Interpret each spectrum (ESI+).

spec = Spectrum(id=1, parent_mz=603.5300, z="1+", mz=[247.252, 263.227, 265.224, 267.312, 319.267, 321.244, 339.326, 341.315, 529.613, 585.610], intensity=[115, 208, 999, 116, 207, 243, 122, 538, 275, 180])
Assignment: Composition C39H71O4+; not identified further. A better scan would help confirm this. Much of the strong signal is not assigned to this ion. Elutes at 78.3 min.

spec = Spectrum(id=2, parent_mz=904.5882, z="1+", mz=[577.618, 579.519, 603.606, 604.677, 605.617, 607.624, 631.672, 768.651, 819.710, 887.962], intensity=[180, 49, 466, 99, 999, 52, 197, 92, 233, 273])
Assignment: A weak lead: PI 38:4, C47H83O13P, [M+NH4]+. Elutes at 78.4 min.
Assigned peaks: 631.672 C44H87O+; 603.606 C41H79O2+

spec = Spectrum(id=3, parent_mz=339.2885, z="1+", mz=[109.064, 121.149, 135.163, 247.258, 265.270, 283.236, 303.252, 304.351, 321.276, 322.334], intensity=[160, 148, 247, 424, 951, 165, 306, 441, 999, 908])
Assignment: Composition C21H39O3+; not identified further. A better scan would help confirm this. Much of the strong signal is not assigned to this ion. Elutes at 78.5 min.

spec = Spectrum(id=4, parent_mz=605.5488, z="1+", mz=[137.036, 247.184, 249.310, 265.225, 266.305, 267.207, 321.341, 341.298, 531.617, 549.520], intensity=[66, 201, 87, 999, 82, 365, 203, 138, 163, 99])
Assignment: Tentative composition C39H73O4+. Much of the strong signal is not assigned to this ion. Elutes at 78.5 min.

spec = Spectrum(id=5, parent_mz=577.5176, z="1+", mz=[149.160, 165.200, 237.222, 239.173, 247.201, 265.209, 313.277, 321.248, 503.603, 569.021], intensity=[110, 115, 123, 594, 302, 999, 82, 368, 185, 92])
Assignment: Composition C37H69O4+; not identified further. A better scan would help confirm this. Much of the strong signal is not assigned to this ion. Elutes at 78.6 min.

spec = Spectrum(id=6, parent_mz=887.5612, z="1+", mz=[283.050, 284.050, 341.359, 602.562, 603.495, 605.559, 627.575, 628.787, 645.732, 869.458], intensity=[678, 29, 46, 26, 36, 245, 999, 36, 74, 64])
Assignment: Tentative composition C47H84O13P+. A better scan would help confirm this. Elutes at 78.6 min.

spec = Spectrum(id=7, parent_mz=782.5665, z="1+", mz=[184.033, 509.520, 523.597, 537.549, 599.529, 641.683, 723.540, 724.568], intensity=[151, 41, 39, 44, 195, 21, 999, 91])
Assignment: Tentative composition C42H82NNaO8P+. A better scan would help confirm this. Much of the strong signal is not assigned to this ion. Elutes at 78.7 min.

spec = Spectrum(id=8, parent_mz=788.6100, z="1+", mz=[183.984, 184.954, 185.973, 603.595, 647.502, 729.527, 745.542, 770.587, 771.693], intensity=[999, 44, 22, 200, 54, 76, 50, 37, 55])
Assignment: Tentative composition C44H87NO8P+. A better scan would help confirm this. Much of the strong signal is not assigned to this ion. Elutes at 78.9 min.

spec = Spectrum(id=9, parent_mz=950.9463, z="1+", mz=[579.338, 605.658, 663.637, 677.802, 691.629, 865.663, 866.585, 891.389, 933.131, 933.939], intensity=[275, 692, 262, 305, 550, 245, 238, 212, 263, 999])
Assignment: Tentative composition C61H124NO5+. A better scan would help confirm this. Elutes at 79.0 min.

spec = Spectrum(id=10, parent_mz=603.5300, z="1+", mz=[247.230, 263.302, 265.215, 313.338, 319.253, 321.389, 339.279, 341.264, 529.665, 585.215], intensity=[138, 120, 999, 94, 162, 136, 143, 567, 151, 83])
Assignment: Tentative composition C39H71O4+. A better scan would help confirm this. Elutes at 79.4 min.

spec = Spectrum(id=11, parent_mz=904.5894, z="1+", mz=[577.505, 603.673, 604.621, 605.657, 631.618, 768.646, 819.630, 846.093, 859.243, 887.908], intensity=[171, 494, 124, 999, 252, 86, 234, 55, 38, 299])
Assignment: Tentative composition C47H87NO13P+. Elutes at 79.5 min.

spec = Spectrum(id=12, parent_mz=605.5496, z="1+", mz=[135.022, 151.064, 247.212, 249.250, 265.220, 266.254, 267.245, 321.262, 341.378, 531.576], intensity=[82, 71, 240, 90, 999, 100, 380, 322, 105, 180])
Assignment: Tentative composition C39H73O4+. Elutes at 79.6 min.

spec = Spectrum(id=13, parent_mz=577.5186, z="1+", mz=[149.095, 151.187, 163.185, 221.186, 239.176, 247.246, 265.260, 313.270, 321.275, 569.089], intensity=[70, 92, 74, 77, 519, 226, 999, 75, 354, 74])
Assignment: Composition C37H69O4+; not identified further. A better scan would help confirm this. Much of the strong signal is not assigned to this ion. Elutes at 79.6 min.

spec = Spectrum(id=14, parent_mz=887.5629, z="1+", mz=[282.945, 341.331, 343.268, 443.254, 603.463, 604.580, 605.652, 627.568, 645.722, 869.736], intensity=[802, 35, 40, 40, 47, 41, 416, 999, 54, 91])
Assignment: Likely formula C45H85O13P ([M+Na]+, ion C45H85NaO13P+). Class: Glycerophospholipids. A better scan would help confirm this. Elutes at 79.7 min.
Assigned peaks: 603.463 C37H63O6+; 282.945 C4H5NaO11P+

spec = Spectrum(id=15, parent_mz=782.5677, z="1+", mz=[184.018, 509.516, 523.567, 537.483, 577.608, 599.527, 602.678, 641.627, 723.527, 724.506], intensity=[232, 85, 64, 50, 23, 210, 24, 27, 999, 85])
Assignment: A weak lead: PC 34:1, C42H82NO8P, [M+Na]+. A better scan would help confirm this. Elutes at 79.7 min.
Assigned peaks: 723.527 C40H77NaO7P+; 537.483 C32H66NaO4+

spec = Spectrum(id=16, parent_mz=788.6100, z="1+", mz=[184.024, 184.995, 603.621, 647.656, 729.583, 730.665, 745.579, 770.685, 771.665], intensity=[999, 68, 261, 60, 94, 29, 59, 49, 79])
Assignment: A weak lead: PC 36:1, C44H86NO8P, [M+H]+. A better scan would help confirm this. Elutes at 80.0 min.
Assigned peaks: 184.024 C7H6NO5+

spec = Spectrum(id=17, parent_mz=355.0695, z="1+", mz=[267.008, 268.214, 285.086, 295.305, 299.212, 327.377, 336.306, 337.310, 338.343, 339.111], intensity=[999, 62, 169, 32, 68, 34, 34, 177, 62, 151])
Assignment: Likely siloxane background ion. A better scan would help confirm this. Elutes at 80.0 min.

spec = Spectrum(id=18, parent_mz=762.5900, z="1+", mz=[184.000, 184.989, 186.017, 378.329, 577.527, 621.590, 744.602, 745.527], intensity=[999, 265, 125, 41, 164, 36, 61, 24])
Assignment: Tentative composition C44H81N3O5P+. This ion alone may not settle the call. Elutes at 80.2 min.

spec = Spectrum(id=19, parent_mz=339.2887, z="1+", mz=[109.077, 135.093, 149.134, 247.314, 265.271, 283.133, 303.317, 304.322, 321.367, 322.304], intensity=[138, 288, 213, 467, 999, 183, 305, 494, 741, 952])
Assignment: Composition C21H39O3+; not identified further. A better scan would help confirm this. Much of the strong signal is not assigned to this ion. Elutes at 80.2 min.

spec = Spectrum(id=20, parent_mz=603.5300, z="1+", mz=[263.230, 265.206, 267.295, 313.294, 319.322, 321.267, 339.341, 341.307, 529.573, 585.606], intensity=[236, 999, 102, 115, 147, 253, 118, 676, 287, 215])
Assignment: Composition C39H71O4+; not identified further. A better scan would help confirm this. Much of the strong signal is not assigned to this ion. Elutes at 80.4 min.

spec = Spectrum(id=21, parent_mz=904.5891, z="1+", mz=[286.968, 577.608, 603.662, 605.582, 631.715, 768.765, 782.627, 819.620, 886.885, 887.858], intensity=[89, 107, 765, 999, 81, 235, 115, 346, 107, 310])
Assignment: Tentative composition C47H87NO13P+. Elutes at 80.5 min.

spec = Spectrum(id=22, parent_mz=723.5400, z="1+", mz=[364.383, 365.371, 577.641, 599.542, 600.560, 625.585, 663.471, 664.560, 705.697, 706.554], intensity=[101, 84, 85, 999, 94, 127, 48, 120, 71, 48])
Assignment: Tentative formulas, best first: C39H77N2NaO6P+ 0.09. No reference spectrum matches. Elutes at 80.6 min.

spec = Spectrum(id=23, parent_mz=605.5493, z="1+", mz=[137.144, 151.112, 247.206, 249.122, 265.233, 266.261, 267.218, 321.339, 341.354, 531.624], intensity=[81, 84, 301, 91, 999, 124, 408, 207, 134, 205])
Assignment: Tentative composition C39H73O4+. Elutes at 80.7 min.

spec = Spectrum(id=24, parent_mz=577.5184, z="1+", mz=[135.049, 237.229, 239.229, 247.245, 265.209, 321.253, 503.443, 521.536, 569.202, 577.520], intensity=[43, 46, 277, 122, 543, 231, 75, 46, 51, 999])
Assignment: Composition C37H69O4+; not identified further. A better scan would help confirm this. Much of the strong signal is not assigned to this ion. Elutes at 80.7 min.

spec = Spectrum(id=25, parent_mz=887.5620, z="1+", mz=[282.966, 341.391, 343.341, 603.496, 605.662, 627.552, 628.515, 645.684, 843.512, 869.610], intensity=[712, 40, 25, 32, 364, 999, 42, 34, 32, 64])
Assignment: Tentative composition C47H84O13P+. A better scan would help confirm this. Elutes at 80.7 min.

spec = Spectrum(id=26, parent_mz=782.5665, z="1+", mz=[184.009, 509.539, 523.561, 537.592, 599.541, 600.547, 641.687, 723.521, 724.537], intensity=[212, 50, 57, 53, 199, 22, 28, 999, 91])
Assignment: Composition C42H82NNaO8P+; not identified further. A better scan would help confirm this. Elutes at 80.8 min.

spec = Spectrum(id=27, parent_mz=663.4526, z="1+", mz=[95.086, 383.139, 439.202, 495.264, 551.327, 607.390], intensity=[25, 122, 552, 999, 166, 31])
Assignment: Likely Tris(2,4-di-tert-butylphenyl)phosphate, CC(C)(C)c1ccc(OP(=O)(Oc2ccc(C(C)(C)C)cc2C(C)(C)C)Oc2ccc(C(C)(C)C)cc2C(C)(C)C)c(C(C)(C)C)c1 or a close isomer (C42H63O4P, [M+H]+). Class: Organic phosphoric acids and derivatives. Elutes at 80.9 min.
Possible structures for C42H63O4P [M+H]+ (probability): Tris(2,4-di-tert-butylphenyl)phosphate, CC(C)(C)c1ccc(OP(=O)(Oc2ccc(C(C)(C)C)cc2C(C)(C)C)Oc2ccc(C(C)(C)C)cc2C(C)(C)C)c(C(C)(C)C)c1 (0.43); tris(3,5-ditert-butylphenyl) phosphate, CC(C)(C)c1cc(OP(=O)(Oc2cc(C(C)(C)C)cc(C(C)(C)C)c2)Oc2cc(C(C)(C)C)cc(C(C)(C)C)c2)cc(C(C)(C)C)c1 (0.03); something else (0.54)
Assigned peaks: 551.327 C34H48O4P+; 495.264 C30H40O4P+; 439.202 C26H32O4P+; 383.139 C22H24O4P+

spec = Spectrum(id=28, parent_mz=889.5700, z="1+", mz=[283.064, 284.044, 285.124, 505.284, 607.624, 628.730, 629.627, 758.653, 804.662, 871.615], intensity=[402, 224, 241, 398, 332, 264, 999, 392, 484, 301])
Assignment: Tentative composition C47H84O13P+. What was isolated is the M+2 isotope of that ion. Elutes at 81.2 min.

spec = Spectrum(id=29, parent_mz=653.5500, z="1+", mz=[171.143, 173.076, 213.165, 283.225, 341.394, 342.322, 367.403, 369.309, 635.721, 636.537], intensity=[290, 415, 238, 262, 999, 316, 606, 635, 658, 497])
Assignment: No confident formula. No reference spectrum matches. Elutes at 81.3 min.

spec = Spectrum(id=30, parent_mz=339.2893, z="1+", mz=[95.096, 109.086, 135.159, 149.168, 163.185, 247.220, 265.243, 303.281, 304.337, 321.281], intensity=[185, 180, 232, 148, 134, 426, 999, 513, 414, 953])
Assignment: Composition C21H39O3+; not identified further. A better scan would help confirm this. Much of the strong signal is not assigned to this ion. Elutes at 81.3 min.

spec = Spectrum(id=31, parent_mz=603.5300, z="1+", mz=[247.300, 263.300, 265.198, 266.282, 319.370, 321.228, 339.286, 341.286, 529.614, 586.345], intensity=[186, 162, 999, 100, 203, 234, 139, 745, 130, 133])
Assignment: Composition C39H71O4+; not identified further. A better scan would help confirm this. Much of the strong signal is not assigned to this ion. Elutes at 81.5 min.

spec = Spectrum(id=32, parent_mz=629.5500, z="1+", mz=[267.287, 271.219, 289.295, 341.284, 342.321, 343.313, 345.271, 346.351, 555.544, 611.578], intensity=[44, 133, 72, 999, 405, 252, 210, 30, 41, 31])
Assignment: Tentative composition C41H73O4+. Elutes at 81.6 min.

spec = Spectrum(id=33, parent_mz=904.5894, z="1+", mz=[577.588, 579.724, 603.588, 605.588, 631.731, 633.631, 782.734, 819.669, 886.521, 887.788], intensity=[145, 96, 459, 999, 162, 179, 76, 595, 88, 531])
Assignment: A weak lead: PI 38:4, C47H83O13P, [M+NH4]+. Elutes at 81.6 min.
Assigned peaks: 633.631 C46H81+; 605.588 C40H77O3+; 603.588 C44H75+

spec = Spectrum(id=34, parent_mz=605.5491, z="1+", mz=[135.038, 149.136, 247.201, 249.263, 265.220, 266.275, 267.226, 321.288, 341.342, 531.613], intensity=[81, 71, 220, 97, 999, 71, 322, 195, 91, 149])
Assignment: Tentative composition C39H73O4+. Much of the strong signal is not assigned to this ion. Elutes at 81.7 min.

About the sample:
Sample origin: Homo sapiens
MS platform: LTQ Orbitrap Velos
Preparation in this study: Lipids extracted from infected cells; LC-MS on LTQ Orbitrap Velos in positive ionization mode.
Dose: MOI 5
Time: 12 h post-infection
Method: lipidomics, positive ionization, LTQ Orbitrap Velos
Treatment: icSARS-CoV delta ORF6 mutant infection
Material: cells
Strain: 2B4
Project: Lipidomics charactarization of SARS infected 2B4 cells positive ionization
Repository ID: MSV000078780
